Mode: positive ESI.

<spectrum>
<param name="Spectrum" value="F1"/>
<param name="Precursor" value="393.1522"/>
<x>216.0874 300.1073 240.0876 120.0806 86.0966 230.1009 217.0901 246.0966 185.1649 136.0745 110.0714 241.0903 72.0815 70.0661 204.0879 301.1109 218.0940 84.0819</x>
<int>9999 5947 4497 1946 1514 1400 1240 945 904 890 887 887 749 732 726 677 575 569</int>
<ann>"C10H10N5O+" "C14H14N5O3+" "C12H10N5O+" "C8H10N+" "C5H12N+" "C10H16NO5+" "" "" "" "C8H10NO+" "C5H8N3+" "" "C4H10N+" "" "C9H10N5O+" "" "" ""</ann>
</spectrum>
Tentatively COC(=O)NC(C(=O)OC)C(O)Cc1c(C)nc2n(C)c3nc[nH]c3c(=O)n12 (C16H20N6O6, [M+H]+). Class: Carboxylic acids and derivatives. Confidence 0.63. Observed at 219 s.
Candidates for C16H20N6O6 [M+H]+, with the chance of each: COC(=O)NC(C(=O)OC)C(O)Cc1c(C)nc2n(C)c3nc[nH]c3c(=O)n12: 63%; other: 37%

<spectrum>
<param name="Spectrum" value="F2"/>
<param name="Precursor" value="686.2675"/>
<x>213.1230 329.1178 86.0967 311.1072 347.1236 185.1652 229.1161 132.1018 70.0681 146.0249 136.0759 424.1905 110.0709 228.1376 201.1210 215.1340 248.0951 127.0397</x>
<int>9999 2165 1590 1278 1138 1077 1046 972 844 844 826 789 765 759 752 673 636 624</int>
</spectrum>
Fragments with one fitting formula: 136.0759 C8H10NO+, 132.1018 C6H14NO2+, 86.0967 C5H12N+. Observed at 250 s.

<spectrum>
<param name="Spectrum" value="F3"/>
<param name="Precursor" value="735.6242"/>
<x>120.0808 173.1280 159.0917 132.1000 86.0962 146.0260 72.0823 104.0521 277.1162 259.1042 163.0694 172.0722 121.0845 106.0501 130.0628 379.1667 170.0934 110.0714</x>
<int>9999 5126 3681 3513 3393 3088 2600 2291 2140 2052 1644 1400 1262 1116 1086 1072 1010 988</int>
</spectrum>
Fragments with one fitting formula: 120.0808 C8H10N+, 106.0501 C3H8NO3+, 86.0962 C5H12N+. Observed at 263 s.

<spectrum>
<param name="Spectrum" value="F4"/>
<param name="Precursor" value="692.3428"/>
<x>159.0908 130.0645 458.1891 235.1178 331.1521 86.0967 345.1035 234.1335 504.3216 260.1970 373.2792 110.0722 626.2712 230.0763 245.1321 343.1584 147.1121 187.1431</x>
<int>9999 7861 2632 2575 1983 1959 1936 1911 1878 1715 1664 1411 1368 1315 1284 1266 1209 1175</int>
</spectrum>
Fragments with one fitting formula: 159.0908 C10H11N2+, 130.0645 C9H8N+, 86.0967 C5H12N+. Observed at 271 s.

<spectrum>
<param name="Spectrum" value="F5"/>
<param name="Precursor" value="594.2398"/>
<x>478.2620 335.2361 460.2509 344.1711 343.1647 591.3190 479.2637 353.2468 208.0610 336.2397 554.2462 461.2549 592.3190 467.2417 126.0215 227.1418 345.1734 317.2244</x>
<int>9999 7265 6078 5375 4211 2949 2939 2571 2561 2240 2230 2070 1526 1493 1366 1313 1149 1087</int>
<ann>"" "C24H31O+" "" "" "" "" "" "" "C10H10NO4+" "" "" "" "" "C25H39O6S+" "C2H8NO3S+" "C16H19O+" "" "C24H29+"</ann>
</spectrum>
C26H44NO10S2+; most likely C26H43NO10S2 as [M+H]+. No structure assigned. Class: Steroids and steroid derivatives. A better scan would help confirm this. Confidence 0.80. Observed at 281 s.
Candidates for C26H43NO10S2 [M+H]+, with the chance of each: CC(CCC(=O)NCCS(=O)(=O)O)C1CCC2C3C(=O)CC4CC(OS(=O)(=O)O)CCC4(C)C3CC(O)C12C (in silico): 4%; CC(CCC(=O)NCCS(=O)(=O)O)C1CCC2C3C(OS(=O)(=O)O)CC4CC(=O)CCC4(C)C3CC(O)C12C (in silico): 3%; CC(CCC(=O)NCCS(=O)(=O)O)C1CCC2C3C(O)CC4CC(=O)CCC4(C)C3CC(OS(=O)(=O)O)C12C (in silico): 3%; other: 90%

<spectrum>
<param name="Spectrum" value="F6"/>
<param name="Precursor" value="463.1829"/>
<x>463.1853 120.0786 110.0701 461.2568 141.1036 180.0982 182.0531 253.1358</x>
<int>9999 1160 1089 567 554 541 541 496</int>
<ann>"precursor" "C6H11NNa+" "" "" "" "C8H15NNaO2+" "" ""</ann>
</spectrum>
[M+Na]+ of C24H28N2O6, probably Diferuloyl putrescine, COc1cc(C=CC(=O)NCCCCNC(=O)C=Cc2ccc(O)c(OC)c2)ccc1O. Class: Cinnamic acids and derivatives. Another ion of the same compound would help confirm this. Confidence 0.89. Observed at 283 s.

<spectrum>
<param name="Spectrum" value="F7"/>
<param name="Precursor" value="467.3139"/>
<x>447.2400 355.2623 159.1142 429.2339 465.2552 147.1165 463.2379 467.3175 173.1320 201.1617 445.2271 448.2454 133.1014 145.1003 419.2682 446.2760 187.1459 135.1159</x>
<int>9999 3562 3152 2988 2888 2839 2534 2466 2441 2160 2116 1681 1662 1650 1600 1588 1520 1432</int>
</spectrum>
The ion is C30H43O4+. Another ion of the same compound would help confirm this. Observed at 332 s.

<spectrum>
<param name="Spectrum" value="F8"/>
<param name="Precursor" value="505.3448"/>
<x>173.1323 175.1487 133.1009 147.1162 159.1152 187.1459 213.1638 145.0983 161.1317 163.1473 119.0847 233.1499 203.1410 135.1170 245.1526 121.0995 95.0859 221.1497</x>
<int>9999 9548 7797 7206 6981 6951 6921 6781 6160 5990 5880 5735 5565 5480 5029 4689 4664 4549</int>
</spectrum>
Fragments with one fitting formula: 173.1323 C13H17+, 163.1473 C12H19+, 161.1317 C12H17+, 147.1162 C11H15+, 135.1170 C10H15+, 133.1009 C10H13+, 119.0847 C9H11+, 95.0859 C7H11+. Observed at 336 s.

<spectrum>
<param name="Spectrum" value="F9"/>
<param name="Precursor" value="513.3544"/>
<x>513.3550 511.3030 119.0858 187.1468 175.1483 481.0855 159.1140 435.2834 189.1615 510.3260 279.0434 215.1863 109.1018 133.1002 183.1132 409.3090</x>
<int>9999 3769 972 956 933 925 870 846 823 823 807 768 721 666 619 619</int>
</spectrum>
Fragments with one fitting formula: 133.1002 C10H13+, 119.0858 C9H11+, 109.1018 C8H13+. Observed at 352 s.

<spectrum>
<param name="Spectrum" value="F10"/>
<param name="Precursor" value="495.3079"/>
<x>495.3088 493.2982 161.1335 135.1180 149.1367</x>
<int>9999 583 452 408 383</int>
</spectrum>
The ion is C29H44NaO5+. Another ion of the same compound would help confirm this. Observed at 390 s.

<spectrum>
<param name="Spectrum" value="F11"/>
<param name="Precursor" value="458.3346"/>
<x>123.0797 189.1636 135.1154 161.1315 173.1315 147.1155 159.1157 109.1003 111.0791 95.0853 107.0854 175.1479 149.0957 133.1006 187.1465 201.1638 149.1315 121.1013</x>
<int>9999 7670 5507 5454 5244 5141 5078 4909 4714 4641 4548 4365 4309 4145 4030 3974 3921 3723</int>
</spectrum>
Ion formula probably C29H45O4+. What was isolated is the M+1 isotope of that ion. Confidence 0.83. Observed at 411 s.

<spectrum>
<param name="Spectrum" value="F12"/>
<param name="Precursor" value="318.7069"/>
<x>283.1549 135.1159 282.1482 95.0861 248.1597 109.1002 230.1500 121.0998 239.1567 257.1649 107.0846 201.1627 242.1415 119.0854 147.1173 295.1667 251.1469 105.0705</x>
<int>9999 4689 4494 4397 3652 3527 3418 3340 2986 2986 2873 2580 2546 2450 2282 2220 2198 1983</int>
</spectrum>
Fragments with one fitting formula: 109.1002 C8H13+, 107.0846 C8H11+, 105.0705 C8H9+, 95.0861 C7H11+. Observed at 412 s.

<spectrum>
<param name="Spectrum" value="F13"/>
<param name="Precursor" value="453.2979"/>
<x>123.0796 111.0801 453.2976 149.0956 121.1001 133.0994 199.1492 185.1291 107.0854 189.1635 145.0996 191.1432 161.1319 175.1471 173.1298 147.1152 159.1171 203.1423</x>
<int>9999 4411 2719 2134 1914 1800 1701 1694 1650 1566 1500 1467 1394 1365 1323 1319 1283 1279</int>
<ann>"C8H11O+" "C7H11O+" "precursor" "C10H13O+" "C9H13+" "" "" "" "C8H11+" "C14H21+" "C11H13+" "C13H19O+" "C12H17+" "C13H19+" "" "C11H15+" "C12H15+" "C14H19O+"</ann>
</spectrum>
Ion formula probably C29H41O4+. Confidence 0.56. Observed at 426 s.

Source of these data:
Species: Mus musculus
Mass spectrometer: maXis
Study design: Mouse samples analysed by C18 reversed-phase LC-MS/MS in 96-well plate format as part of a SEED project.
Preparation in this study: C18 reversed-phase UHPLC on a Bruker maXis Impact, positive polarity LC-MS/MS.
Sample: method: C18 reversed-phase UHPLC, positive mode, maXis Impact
Dataset: SEED - select analysis files
MassIVE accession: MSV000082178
